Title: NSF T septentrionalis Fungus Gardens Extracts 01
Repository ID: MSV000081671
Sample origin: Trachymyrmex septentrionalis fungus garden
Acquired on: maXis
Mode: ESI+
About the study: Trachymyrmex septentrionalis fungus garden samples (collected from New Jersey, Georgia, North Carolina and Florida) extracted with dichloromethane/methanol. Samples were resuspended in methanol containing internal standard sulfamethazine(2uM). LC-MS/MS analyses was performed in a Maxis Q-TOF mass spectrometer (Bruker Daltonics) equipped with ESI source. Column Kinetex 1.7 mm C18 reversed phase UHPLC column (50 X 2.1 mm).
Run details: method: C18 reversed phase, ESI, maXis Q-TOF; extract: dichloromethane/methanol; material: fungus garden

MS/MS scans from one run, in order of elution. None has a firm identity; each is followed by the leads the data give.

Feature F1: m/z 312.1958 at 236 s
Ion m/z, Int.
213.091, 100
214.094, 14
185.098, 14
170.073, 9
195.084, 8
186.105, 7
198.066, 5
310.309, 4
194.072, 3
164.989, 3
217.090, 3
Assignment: Best ion formula, uncertain: C20H26NO2+. This scan alone may not settle the call.
Assigned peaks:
  213.091 C14H13O2+

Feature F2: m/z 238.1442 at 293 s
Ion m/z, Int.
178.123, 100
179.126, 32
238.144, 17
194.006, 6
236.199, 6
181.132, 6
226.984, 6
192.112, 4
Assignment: C13H20NO3+; most likely C13H19NO3 as [M+H]+. No structure assigned. This scan alone may not settle the call.
Assigned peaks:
  238.144 precursor
  178.123 C11H16NO+

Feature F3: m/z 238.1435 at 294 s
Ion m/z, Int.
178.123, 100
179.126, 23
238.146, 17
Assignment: Best ion formula, uncertain: C13H20NO3+.
Assigned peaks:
  238.146 precursor
  178.123 C11H16NO+

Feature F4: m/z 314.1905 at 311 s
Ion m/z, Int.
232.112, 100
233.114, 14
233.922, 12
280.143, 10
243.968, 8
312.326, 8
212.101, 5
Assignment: Tentative formulas, best first: C23H24N+ (score 0.26, explains 36%). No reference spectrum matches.

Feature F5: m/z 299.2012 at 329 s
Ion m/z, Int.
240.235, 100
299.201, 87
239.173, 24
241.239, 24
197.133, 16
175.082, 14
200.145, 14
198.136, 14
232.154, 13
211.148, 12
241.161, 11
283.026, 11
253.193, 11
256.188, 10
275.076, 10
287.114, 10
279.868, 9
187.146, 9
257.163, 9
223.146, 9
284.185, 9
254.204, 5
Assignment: Composition C20H27O2+; not identified further. This scan alone may not settle the call. Some main peaks are unassigned, so the spectrum may be mixed.

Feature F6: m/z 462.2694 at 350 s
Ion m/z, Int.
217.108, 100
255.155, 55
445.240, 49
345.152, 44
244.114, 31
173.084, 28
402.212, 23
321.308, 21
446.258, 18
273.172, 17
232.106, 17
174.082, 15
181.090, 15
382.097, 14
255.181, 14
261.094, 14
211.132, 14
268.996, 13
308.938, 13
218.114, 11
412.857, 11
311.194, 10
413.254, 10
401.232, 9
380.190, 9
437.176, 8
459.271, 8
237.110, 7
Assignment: Composition C22H40NO9+; not identified further. This scan alone may not settle the call.

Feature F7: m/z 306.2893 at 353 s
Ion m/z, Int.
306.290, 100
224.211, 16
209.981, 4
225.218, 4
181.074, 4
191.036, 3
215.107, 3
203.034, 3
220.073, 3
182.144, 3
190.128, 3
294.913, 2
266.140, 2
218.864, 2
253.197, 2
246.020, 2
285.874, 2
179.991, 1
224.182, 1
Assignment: Best ion formula, uncertain: C19H36N3+. This scan alone may not settle the call.

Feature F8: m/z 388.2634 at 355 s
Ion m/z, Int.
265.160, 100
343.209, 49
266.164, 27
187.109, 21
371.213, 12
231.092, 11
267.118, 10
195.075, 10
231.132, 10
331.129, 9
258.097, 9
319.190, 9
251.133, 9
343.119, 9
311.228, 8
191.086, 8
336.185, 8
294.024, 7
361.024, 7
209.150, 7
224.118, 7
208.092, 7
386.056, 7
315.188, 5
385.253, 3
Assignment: Best ion formula, uncertain: C27H34NO+. This scan alone may not settle the call.

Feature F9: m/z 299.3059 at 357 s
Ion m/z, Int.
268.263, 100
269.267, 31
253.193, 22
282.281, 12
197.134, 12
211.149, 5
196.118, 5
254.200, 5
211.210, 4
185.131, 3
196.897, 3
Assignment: C18H39N2O+; most likely C18H38N2O as [M+H]+. No structure assigned. This scan alone may not settle the call.
Assigned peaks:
  268.263 C17H34NO+

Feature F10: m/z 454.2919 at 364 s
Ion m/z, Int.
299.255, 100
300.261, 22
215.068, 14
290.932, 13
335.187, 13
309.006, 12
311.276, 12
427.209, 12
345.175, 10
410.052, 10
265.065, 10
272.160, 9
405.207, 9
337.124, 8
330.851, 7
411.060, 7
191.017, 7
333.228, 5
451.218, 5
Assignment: Best ion formula, uncertain: C21H45NO7P+.

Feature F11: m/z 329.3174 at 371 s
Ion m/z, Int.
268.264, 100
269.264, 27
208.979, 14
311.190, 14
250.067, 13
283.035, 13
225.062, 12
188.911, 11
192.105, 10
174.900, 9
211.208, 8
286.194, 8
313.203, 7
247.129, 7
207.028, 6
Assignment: Composition C19H41N2O2+; not identified further. This scan alone may not settle the call. Some main peaks are unassigned, so the spectrum may be mixed.

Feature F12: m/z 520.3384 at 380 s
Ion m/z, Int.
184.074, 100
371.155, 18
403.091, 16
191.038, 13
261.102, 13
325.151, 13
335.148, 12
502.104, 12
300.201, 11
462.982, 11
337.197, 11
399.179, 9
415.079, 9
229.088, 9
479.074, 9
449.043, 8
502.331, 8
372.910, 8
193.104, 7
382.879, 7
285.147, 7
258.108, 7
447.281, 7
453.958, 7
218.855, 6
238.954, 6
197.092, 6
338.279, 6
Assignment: A weak lead: LPC 18:2, C26H50NO7P, [M+H]+.

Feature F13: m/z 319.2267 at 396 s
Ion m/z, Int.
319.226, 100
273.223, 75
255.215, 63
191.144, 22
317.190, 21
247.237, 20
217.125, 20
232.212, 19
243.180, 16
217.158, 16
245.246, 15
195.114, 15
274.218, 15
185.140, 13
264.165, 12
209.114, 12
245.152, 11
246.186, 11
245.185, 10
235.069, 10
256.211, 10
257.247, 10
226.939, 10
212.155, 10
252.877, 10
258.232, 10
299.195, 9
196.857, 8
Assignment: Composition C20H31O3+; not identified further. Some main peaks are unassigned, so the spectrum may be mixed.

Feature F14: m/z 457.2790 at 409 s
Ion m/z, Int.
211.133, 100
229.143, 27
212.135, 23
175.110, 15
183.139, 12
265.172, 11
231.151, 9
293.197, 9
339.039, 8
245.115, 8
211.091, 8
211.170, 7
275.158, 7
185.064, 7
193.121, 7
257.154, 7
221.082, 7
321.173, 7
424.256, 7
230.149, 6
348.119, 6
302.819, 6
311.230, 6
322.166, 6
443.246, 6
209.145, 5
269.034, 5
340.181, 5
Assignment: Best ion formula, uncertain: C24H41O8+.
Assigned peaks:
  293.197 C14H29O6+
  229.143 C12H21O4+
  221.082 C12H13O4+
  211.170 C13H23O2+
  211.133 C12H19O3+

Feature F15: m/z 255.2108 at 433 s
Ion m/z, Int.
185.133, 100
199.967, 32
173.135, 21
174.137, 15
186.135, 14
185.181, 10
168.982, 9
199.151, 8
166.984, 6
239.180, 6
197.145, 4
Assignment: Best ion formula, uncertain: C19H27+. May be an in-source fragment.

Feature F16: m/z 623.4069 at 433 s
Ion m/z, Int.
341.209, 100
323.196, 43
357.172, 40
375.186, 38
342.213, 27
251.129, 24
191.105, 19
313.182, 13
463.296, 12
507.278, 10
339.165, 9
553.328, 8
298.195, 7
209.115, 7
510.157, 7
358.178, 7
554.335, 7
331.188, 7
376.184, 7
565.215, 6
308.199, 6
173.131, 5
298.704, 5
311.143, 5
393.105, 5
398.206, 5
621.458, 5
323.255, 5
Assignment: Composition C40H56NaO4+; not identified further. This scan alone may not settle the call.

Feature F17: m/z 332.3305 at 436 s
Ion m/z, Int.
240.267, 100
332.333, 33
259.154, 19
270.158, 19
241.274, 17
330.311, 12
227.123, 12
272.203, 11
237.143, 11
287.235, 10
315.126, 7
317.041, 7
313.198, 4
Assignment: Composition C23H42N+; not identified further. This scan alone may not settle the call.

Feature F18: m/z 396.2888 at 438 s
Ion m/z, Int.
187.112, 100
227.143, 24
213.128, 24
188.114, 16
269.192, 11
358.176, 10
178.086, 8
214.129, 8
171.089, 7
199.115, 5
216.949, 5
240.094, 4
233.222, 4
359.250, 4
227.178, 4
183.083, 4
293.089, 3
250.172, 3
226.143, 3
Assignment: Best ion formula, uncertain: C26H38NO2+. This scan alone may not settle the call.
Assigned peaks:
  227.143 C16H19O+
  213.128 C15H17O+
  187.112 C13H15O+
  178.086 C10H12NO2+

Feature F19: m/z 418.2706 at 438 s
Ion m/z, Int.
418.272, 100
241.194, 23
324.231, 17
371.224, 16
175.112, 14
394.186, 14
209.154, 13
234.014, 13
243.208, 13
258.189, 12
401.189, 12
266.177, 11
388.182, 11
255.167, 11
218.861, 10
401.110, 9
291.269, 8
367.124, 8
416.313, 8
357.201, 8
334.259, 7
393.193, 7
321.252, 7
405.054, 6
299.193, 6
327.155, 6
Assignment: Best ion formula, uncertain: C26H37NNaO2+. This ion alone may not settle the call.
